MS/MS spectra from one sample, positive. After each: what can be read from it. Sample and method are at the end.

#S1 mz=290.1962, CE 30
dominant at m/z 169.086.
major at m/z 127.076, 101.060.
Best ion formula, uncertain: C14H28NO5+. A better scan would help confirm this. Some main peaks are unassigned, so the spectrum may be mixed. The spectrum may be mixed. Retention 7.5 min.

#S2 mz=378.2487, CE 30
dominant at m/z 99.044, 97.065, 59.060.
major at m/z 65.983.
Composition C18H36NO7+; not identified further. A better scan would help confirm this. The spectrum may be mixed. Retention 7.5 min.
Fragment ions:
- m/z 97.065 C6H9O+
- m/z 99.044 C5H7O2+

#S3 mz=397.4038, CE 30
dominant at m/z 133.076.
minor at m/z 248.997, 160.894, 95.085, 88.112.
Best ion formula, uncertain: C26H53O2+. Some main peaks are unassigned, so the spectrum may be mixed. The spectrum may be mixed. Retention 7.5 min.

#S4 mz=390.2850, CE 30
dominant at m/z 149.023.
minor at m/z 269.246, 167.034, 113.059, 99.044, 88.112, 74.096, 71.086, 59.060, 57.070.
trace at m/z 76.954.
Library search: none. No confident formula. By mass alone: 113.059 C6H9O2+, 99.044 C5H7O2+, 88.112 C5H14N+, 74.096 C4H12N+, 71.086 C5H11+, 59.060 C2H7N2+, 57.070 C4H9+. The spectrum may be mixed. Retention 7.5 min.

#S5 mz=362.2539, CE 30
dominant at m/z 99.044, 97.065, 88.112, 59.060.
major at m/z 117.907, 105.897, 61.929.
Composition C18H36NO6+; not identified further. A better scan would help confirm this. The spectrum may be mixed. Retention 7.5 min.
Fragment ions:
- m/z 88.112 C5H14N+
- m/z 97.065 C6H9O+
- m/z 99.044 C5H7O2+

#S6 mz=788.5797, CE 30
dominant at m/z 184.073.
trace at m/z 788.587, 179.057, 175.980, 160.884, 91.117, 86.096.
Ion C43H83NO9P+, likely [M+H]+ of C43H82NO9P; structure open. Retention 7.5 min.
Fragment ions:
- m/z 184.073 C5H15NO4P+
- m/z 788.587 C43H83NO9P+ (precursor)

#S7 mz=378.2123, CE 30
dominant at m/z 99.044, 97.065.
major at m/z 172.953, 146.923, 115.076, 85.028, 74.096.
Composition C17H32NO8+; not identified further. A better scan would help confirm this. Retention 7.5 min.
Fragment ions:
- m/z 74.096 C4H12N+
- m/z 85.028 C4H5O2+
- m/z 97.065 C6H9O+
- m/z 99.044 C5H7O2+
- m/z 115.076 C6H11O2+

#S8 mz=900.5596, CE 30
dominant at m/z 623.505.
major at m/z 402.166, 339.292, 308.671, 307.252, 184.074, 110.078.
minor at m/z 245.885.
Best ion formula, uncertain: C47H83NO13P+. Retention 7.5 min.
Fragment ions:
- m/z 184.074 C5H15NO4P+
- m/z 339.292 C24H37N+•
- m/z 402.166 C18H29NO7P+
- m/z 623.505 C44H65NO+•

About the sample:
Organism: Caenorhabditis elegans
Acquired on: Thermo Orbitrap ID-X Tribrid
Study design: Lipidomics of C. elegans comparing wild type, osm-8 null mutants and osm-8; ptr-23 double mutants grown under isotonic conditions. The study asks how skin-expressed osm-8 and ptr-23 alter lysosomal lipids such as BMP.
Sample metadata: genotype: osm-8(dr170) mutant; medium: NGM plates with OP50, 51 mM NaCl; material: whole worms (day 1 adults); time: day 1 adult; method: positive mode lipidomics, C18
Title: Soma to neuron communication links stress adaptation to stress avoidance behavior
